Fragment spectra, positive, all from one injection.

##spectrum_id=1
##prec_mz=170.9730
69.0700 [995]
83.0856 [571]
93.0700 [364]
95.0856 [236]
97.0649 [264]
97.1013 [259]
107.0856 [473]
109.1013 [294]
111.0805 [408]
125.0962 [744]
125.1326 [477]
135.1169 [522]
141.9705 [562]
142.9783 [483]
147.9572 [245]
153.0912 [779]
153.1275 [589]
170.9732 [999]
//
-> Neutral losses: CO to 142.9783. Retention time: 413 s.

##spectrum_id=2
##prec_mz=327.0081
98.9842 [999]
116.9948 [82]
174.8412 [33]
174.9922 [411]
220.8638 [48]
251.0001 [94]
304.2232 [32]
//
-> Tentative composition C9H19Cl3O4P+. Retention time: 417 s.
Ranked candidates for C9H18Cl3O4P [M+H]+: Tris(2-chloropropyl) phosphate, CC(Cl)COP(=O)(OCC(C)Cl)OCC(C)Cl: 0.19 | Tris(1-chloro-2-propyl)phosphate, CC(CCl)OP(=O)(OC(C)CCl)OC(C)CCl: 0.17 | bis(1-chloropropan-2-yl) 2-chloropropyl phosphate, CC(Cl)COP(=O)(OC(C)CCl)OC(C)CCl: 0.06 | 1-chloropropan-2-yl bis(2-chloropropyl) phosphate, CC(Cl)COP(=O)(OCC(C)Cl)OC(C)CCl: 0.04 | Tris(3-chloropropyl) phosphate, O=P(OCCCCl)(OCCCCl)OCCCCl: 0.04 | none of these: 0.50

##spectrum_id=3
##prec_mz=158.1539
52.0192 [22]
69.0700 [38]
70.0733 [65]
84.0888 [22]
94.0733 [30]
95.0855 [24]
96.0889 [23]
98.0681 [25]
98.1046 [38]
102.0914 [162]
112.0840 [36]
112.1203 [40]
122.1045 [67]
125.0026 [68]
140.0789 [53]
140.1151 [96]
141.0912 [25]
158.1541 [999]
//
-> Ion C9H20NO+, likely [M+H]+ of C9H19NO; structure open. Retention time: 443 s.

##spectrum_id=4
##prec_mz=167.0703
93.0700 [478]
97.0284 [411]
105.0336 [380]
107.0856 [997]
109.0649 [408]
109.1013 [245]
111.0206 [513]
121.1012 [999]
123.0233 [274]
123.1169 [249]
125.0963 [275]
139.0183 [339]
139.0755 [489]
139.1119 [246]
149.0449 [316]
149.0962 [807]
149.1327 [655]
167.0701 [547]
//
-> Ion C9H11O3+, likely [M+H]+ of C9H10O3; structure open. Retention time: 441 s.
Ranked candidates for C9H10O3 [M+H]+: 3-phenyllactic acid, O=C(O)C(O)Cc1ccccc1: 0.05 | COC(C(=O)O)c1ccccc1: 0.05 | none of these: 0.90
Assigned peaks: 167.0701 = precursor | 139.0755 = C8H11O2+ | 109.0649 = C7H9O+ | 105.0336 = C7H5O+ | 97.0284 = C5H5O2+ | 93.0700 = C7H9+

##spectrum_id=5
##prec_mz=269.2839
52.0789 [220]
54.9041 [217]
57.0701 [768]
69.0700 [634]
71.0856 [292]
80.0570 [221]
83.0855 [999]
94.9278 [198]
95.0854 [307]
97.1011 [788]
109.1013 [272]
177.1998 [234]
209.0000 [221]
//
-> Tentatively the lipid FOH 18:1 (C18H36O, [M+H]+). Retention time: 424 s.
Assigned peaks: 109.1013 = C8H13+ | 97.1011 = C7H13+ | 95.0854 = C7H11+ | 83.0855 = C6H11+ | 71.0856 = C5H11+ | 69.0700 = C5H9+ | 57.0701 = C4H9+

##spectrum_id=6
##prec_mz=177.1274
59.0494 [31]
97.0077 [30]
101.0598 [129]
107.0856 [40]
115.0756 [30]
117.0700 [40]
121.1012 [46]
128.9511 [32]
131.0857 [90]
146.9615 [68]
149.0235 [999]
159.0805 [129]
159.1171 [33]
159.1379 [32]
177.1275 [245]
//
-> Tentative composition C12H17O+. This ion alone may not settle the call. Much of the strong signal is not assigned to this ion. Retention time: 429 s.

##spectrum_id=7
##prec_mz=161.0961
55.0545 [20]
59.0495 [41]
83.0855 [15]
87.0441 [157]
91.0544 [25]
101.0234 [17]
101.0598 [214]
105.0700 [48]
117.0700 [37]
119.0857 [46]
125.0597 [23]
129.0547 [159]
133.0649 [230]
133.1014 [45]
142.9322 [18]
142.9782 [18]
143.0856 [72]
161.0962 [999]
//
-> Composition C11H13O+; not identified further. Retention time: 417 s.

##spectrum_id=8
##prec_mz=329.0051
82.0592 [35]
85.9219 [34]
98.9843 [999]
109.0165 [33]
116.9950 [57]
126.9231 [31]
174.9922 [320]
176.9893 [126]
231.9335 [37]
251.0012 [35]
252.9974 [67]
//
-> Tentative composition C9H19Cl3O4P+. What was isolated is the M+2 isotope of that ion. Retention time: 424 s.

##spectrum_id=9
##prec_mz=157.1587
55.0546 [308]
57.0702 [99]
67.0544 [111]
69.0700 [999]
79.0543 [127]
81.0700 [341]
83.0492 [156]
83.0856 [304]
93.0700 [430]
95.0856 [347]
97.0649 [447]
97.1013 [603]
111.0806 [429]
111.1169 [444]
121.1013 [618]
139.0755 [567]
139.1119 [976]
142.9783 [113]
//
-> Ion C10H21O+, likely [M+H]+ of C10H20O; structure open. Retention time: 423 s.

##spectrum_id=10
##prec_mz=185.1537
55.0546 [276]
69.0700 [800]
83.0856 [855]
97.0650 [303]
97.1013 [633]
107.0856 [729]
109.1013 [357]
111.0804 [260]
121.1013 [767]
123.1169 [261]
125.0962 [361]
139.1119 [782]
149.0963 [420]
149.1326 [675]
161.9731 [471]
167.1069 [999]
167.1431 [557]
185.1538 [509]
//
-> Composition C11H21O2+; not identified further. Retention time: 415 s.
Assigned peaks: 185.1538 = precursor | 167.1431 = C11H19O+ | 149.1326 = C11H17+ | 139.1119 = C9H15O+ | 125.0962 = C8H13O+ | 123.1169 = C9H15+ | 121.1013 = C9H13+ | 111.0804 = C7H11O+ | 109.1013 = C8H13+ | 107.0856 = C8H11+ | 97.1013 = C7H13+ | 97.0650 = C6H9O+ | 83.0856 = C6H11+ | 69.0700 = C5H9+ | 55.0546 = C4H7+

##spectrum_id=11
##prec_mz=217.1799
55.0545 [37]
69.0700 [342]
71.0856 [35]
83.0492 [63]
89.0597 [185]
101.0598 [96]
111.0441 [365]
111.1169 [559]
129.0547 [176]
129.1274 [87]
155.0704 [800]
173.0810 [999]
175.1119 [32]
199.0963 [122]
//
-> Ion C12H25O3+, likely [M+H]+ of C12H24O3; structure open. Retention time: 435 s.

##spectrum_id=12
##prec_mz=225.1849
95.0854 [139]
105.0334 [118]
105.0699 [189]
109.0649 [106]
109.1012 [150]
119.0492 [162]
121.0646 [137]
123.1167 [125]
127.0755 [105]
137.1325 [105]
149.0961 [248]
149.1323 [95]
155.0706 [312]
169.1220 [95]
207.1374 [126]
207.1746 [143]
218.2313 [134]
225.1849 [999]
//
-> Composition C14H25O2+; not identified further. Retention time: 426 s.
Assigned peaks: 225.1849 = precursor | 207.1746 = C14H23O+ | 169.1220 = C10H17O2+ | 149.1323 = C11H17+ | 137.1325 = C10H17+ | 127.0755 = C7H11O2+ | 123.1167 = C9H15+ | 121.0646 = C8H9O+ | 109.1012 = C8H13+ | 109.0649 = C7H9O+ | 105.0699 = C8H9+ | 95.0854 = C7H11+

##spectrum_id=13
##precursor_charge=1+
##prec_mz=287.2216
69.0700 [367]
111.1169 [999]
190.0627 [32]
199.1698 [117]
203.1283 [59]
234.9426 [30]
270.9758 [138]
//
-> Likely 2,2,4-Trimethyl-1,3-pentadienol diisobutyrate, CC(C)C(=O)OCC(C)(C)C(OC(=O)C(C)C)C(C)C or a close isomer (C16H30O4, [M+H]+). Likely class: Carboxylic acids and derivatives. Retention time: 421 s.
Ranked candidates for C16H30O4 [M+H]+: 2,2,4-Trimethyl-1,3-pentadienol diisobutyrate, CC(C)C(=O)OCC(C)(C)C(OC(=O)C(C)C)C(C)C: 0.45 | none of these: 0.55
Assigned peaks: 203.1283 = C10H19O4+ | 199.1698 = C12H23O2+ | 111.1169 = C8H15+ | 69.0700 = C5H9+

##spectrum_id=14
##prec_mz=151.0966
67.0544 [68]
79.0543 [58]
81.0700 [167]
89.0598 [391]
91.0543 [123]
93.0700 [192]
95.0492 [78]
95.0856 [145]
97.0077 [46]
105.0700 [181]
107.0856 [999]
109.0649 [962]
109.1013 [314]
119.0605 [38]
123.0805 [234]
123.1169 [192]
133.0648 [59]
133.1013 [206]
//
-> Ion C6H15O4+, likely [M+H]+ of C6H14O4; structure open. Much of the strong signal is not assigned to this ion. Retention time: 422 s.

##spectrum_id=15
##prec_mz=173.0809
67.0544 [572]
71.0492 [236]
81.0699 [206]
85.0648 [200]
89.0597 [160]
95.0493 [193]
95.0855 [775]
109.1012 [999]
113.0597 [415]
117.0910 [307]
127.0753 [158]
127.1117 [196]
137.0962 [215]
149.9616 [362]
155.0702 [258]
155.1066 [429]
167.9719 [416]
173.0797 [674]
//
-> Composition C8H13O4+; not identified further. Retention time: 441 s.
Assigned peaks: 173.0797 = precursor | 155.0702 = C8H11O3+ | 127.0753 = C7H11O2+ | 117.0910 = C6H13O2+ | 113.0597 = C6H9O2+ | 95.0855 = C7H11+ | 95.0493 = C6H7O+ | 89.0597 = C4H9O2+ | 85.0648 = C5H9O+ | 81.0699 = C6H9+ | 71.0492 = C4H7O+ | 67.0544 = C5H7+

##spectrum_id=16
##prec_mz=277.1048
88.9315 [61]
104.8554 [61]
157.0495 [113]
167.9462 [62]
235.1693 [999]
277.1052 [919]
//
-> Tentative composition C10H22KO6+. This ion alone may not settle the call. Retention time: 445 s.

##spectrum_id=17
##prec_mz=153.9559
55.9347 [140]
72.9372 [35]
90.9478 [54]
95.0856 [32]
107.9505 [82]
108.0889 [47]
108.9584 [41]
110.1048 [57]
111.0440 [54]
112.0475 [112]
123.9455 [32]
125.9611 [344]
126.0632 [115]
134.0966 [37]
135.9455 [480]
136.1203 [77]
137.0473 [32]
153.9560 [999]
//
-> Likely iron adduct ion: FeCH6O5+. Retention time: 440 s.

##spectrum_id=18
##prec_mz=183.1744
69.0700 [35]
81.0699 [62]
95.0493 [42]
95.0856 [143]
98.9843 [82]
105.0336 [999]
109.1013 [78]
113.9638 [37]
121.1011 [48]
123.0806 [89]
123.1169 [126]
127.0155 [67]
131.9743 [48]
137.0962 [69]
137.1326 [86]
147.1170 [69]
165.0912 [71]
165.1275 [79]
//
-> Ion C12H23O+, likely [M+H]+ of C12H22O; structure open. Much of the strong signal is not assigned to this ion. Retention time: 429 s.

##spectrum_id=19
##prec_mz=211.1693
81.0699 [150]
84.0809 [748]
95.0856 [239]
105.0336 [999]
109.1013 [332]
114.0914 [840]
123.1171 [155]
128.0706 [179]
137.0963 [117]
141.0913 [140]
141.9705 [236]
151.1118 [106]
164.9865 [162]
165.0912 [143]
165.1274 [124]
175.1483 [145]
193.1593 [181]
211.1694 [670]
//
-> Neutral losses: H2O to 193.1593, 2 H2O to 175.1483, C2H6O to 165.1274. Low-mass fragments fit 165.1274 C11H17O+, 151.1118 C10H15O+, 141.0913 C8H13O2+, 137.0963 C9H13O+, 123.1171 C9H15+, 109.1013 C8H13+, 95.0856 C7H11+, 81.0699 C6H9+. Retention time: 414 s.

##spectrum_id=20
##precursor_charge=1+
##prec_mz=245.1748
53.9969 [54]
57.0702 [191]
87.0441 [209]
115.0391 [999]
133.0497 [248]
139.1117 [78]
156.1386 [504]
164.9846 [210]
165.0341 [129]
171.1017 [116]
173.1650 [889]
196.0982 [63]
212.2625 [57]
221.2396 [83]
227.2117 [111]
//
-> Ion C13H25O4+, likely [M+H]+ of C13H24O4; structure open. Retention time: 426 s.

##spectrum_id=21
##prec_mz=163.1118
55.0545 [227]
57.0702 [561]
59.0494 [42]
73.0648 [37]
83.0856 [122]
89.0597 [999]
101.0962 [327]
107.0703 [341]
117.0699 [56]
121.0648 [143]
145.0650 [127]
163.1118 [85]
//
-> Composition C11H15O+; not identified further. Retention time: 420 s.

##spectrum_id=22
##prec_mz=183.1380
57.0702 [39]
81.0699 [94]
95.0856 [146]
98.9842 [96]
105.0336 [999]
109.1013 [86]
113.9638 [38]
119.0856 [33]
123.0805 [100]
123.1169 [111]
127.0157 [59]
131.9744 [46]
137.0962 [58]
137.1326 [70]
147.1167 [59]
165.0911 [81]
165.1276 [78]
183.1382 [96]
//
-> Ion C11H19O2+, likely [M+H]+ of C11H18O2; structure open. Much of the strong signal is not assigned to this ion. Retention time: 426 s.

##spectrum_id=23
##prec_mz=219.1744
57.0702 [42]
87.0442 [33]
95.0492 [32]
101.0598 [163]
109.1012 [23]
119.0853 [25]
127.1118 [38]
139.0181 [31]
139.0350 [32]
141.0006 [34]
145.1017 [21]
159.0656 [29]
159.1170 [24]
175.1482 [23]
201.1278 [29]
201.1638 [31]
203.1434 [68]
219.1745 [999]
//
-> Ion C15H23O+, likely [M+H]+ of C15H22O; structure open. Retention time: 428 s.

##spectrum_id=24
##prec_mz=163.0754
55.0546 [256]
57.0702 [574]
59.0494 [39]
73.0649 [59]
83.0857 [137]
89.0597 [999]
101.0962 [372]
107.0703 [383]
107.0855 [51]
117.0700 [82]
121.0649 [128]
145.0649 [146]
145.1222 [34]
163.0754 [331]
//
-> Composition C10H11O2+; not identified further. Retention time: 425 s.

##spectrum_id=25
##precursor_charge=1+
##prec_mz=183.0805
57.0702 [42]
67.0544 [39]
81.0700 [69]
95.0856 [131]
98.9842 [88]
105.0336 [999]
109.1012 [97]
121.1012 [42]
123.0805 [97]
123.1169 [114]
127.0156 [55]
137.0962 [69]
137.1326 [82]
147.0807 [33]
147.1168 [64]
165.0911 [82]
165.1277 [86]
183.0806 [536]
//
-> [M+H]+ of C13H10O; a weak lead is Benzophenone, O=C(c1ccccc1)c1ccccc1 or something close to it. Retention time: 416 s.
Ranked candidates for C13H10O [M+H]+: Benzophenone, O=C(c1ccccc1)c1ccccc1: 0.43 | none of these: 0.57
Assigned peaks: 183.0806 = precursor | 105.0336 = C7H5O+

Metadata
Acquired on: Q Exactive HF
Preparation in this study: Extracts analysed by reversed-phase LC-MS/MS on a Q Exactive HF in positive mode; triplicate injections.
Method: positive mode LC-MS/MS, Q Exactive HF
Run type: pooled QC
Study: DOM Interlab-LCMS 2021 - Lab24
